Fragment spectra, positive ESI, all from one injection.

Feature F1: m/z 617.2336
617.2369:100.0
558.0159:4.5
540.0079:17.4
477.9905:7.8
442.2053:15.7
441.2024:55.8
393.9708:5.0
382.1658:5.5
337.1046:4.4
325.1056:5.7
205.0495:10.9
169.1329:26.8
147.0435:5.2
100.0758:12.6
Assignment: Precursor loses C6H8O6 to 441.2024. By mass alone: 100.0758 C5H10NO+. No formula scored well. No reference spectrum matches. Elutes at 188 s.

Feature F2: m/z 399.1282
399.1266:100.0 C17H20N4NaO6+ precursor
377.1452:7.7
356.1235:10.3 C16H19N3NaO5+ (loss of HNCO)
349.0815:4.8
335.0665:5.5
279.0868:13.7
277.0933:4.9 C12H13N4O4+
261.0633:4.5
244.0929:4.8 C9H14N3O5+
243.0863:20.7
225.1108:32.0
221.0791:6.5 C10H14NaO4+
208.0609:4.4 C10H10NO4+
149.0970:6.5 C10H13O+
Assignment: [M+Na]+ of C17H20N4O6; best candidate, uncertain: Riboflavin, Cc1cc2nc3c(=O)[nH]c(=O)nc-3n(CC(O)C(O)C(O)CO)c2cc1C. Class: Pteridines and derivatives. Elutes at 166 s.
Structure candidates for C17H20N4O6 [M+Na]+, most likely first: Riboflavin, Cc1cc2nc3c(=O)[nH]c(=O)nc-3n(CC(O)C(O)C(O)CO)c2cc1C, p=0.56 | Cc1ccc2c(nc3c(=O)[nH]c(=O)nc-3n2CC(O)C(O)C(O)CO)c1C, p=0.05 | something else, p=0.39

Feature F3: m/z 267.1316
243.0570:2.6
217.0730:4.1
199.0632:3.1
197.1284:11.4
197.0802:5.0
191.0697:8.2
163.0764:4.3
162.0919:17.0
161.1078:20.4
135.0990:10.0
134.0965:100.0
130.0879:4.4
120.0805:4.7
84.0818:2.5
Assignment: No formula scored well. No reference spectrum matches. Elutes at 196 s.

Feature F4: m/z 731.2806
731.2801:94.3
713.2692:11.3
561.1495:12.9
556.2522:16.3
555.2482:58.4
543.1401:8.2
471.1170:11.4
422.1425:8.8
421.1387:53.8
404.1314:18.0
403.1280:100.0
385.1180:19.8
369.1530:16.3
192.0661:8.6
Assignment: Precursor loses H2O to 713.2692, C6H8O6 to 555.2482. Candidate ion formulas, none certain: C39H43N2O12+ (score 0.62, explains 94%). The first would be C39H42N2O12 as [M+H]+. Under C39H43N2O12+: main product ions: 713.2692 C39H41N2O11+, 561.1495 C29H25N2O10+, 555.2482 C33H35N2O6+, 543.1401 C29H23N2O9+, 421.1387 C23H21N2O6+, 403.1280 C23H19N2O5+, 385.1180 C23H17N2O4+, 192.0661 C10H10NO3+. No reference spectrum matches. Elutes at 212 s.

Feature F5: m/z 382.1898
364.1789:18.1 C16H30NO6S+ (loss of H2O)
346.1703:7.7
298.1471:6.0 C15H24NO3S+ (loss of CH8O4)
283.1327:13.3
265.1226:5.6
204.1134:13.0
203.1102:100.0 C10H19O2S+
143.1068:29.6 C8H15O2+
126.1001:9.4
125.0964:79.4 C8H13O+
115.0568:6.6 C6H11S+
107.0857:6.9 C8H11+
97.1016:27.1 C7H13+
83.0865:10.4 C6H11+
Assignment: Best ion formula, uncertain: C16H32NO7S+. Elutes at 209 s.

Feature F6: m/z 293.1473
293.1461:100.0 C13H22N2NaO4+ precursor
276.1194:14.8
263.0801:13.4
245.0702:15.9
227.0597:9.3
221.0458:6.3
169.0592:38.5 C5H10N2NaO3+
153.0230:4.8
152.0322:29.2 C5H7NNaO3+
151.0471:41.3 C5H8N2NaO2+
142.0193:5.6
123.0543:6.7
120.0806:5.5 C8H10N+
105.0689:5.3
Assignment: Ion C13H22N2NaO4+, likely [M+Na]+ of C13H22N2O4; structure open. A better scan would help confirm this. Elutes at 209 s.

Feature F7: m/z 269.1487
267.1203:10.8
243.0520:10.9
161.1071:19.6 C10H13N2+
147.0774:30.4 C5H11N2O3+
145.1015:11.8 C11H13+
140.1100:10.8
134.0961:36.7 C9H12N+
130.0498:100.0 C5H8NO3+
123.0807:18.4 C8H11O+
107.0495:10.4 C7H7O+
95.0869:68.6
85.0291:46.5 C4H5O2+
84.0456:50.5
81.0715:12.2
Assignment: Ion C13H21N2O4+, likely [M+H]+ of C13H20N2O4; structure open. Elutes at 189 s.

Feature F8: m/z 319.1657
319.1649:15.9 C17H23N2O4+ precursor
260.0920:5.8 C14H14NO4+ (loss of C3H9N)
247.0852:1.6
214.0881:1.3
176.0706:14.5 C10H10NO2+
158.0602:1.4
146.0607:1.3
144.1025:7.3 C7H14NO2+
137.0969:1.7
131.0687:10.2
130.0650:100.0 C9H8N+
119.0867:1.4
109.1031:1.5
85.0292:27.9 C4H5O2+
Assignment: [M+H]+ of C17H22N2O4; best candidate, uncertain: C[N+](C)(C)CC(CC(=O)[O-])OC(=O)Cc1c[nH]c2ccccc12. Class: Indoles and derivatives. Elutes at 173 s.
Structure candidates for C17H22N2O4 [M+H]+, most likely first: C[N+](C)(C)CC(CC(=O)[O-])OC(=O)Cc1c[nH]c2ccccc12, p=0.64 | something else, p=0.36

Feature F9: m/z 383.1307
383.1295:18.8 C16H24NaO9+ precursor
331.1059:19.5
313.0966:12.8
295.0827:11.4 C14H15O7+ (loss of C2H9NaO2)
285.1029:10.1
269.1176:9.4
262.1109:8.6
209.1148:100.0 C10H18NaO3+
207.0998:35.5 C10H16NaO3+
170.0598:29.9
151.1103:11.0 C8H16NaO+
145.0990:10.1
133.1004:17.2
95.0850:12.3 C7H11+
Assignment: Best ion formula, uncertain: C16H24NaO9+. Elutes at 201 s.

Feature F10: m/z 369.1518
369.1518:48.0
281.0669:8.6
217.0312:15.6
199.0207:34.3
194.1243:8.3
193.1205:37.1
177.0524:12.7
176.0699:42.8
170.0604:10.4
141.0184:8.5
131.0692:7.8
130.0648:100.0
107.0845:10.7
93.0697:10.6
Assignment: Best ion formula, uncertain: C16H26NaO8+. Elutes at 171 s.

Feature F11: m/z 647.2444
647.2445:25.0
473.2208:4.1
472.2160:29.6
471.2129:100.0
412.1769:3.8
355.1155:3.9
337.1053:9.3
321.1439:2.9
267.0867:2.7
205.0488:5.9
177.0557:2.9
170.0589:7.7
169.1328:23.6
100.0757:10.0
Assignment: Precursor loses C6H8O6 to 471.2129. By mass alone: 100.0757 C5H10NO+. No formula scored well. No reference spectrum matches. Elutes at 201 s.

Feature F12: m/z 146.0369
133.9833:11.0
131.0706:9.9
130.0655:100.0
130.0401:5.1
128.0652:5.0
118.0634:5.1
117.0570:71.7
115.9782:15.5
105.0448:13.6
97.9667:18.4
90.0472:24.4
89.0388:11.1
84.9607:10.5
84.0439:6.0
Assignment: By mass alone: 130.0401 C7H4N3+, 89.0388 C7H5+, 84.0439 C4H6NO+. No formula scored well. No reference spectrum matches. Elutes at 208 s.

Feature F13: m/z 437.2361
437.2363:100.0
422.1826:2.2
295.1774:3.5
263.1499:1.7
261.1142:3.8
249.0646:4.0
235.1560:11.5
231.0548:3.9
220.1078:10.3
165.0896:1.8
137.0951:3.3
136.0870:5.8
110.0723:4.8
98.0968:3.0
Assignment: By mass alone: 136.0870 C7H10N3+, 98.0968 C6H12N+. No formula scored well. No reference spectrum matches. Elutes at 178 s.

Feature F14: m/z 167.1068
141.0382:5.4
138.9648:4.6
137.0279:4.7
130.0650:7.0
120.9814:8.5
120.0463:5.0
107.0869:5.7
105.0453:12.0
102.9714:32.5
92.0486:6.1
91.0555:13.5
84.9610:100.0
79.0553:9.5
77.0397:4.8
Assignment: The ion is C10H15O2+. A better scan would help confirm this. Much of the strong signal is not assigned to this ion. Elutes at 174 s.

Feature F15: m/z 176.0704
131.0683:11.3
130.0650:100.0 C9H8N+ indolylmethyl (quinolinium)
117.0582:1.6
115.0554:1.3
105.0678:1.0
105.0432:1.4
104.0572:2.1
103.0546:12.6 C8H7+ (loss of C2H3NO2)
91.0567:1.0
Assignment: Likely Indole-3-acetic acid, O=C(O)Cc1c[nH]c2ccccc12 (C10H9NO2, [M+H]+). Elutes at 203 s.
Structure candidates for C10H9NO2 [M+H]+, most likely first: Indole-3-acetic acid, O=C(O)Cc1c[nH]c2ccccc12, p=0.75 | something else, p=0.25

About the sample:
Organism: Homo sapiens
Instrument: impact
Study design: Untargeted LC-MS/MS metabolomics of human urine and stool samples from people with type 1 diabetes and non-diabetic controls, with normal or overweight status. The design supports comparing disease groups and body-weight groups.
Method: C18 RP-UHPLC, positive mode, Bruker Maxis Impact
Material: Urine
Clinical group: non-type 1 diabetes
Study: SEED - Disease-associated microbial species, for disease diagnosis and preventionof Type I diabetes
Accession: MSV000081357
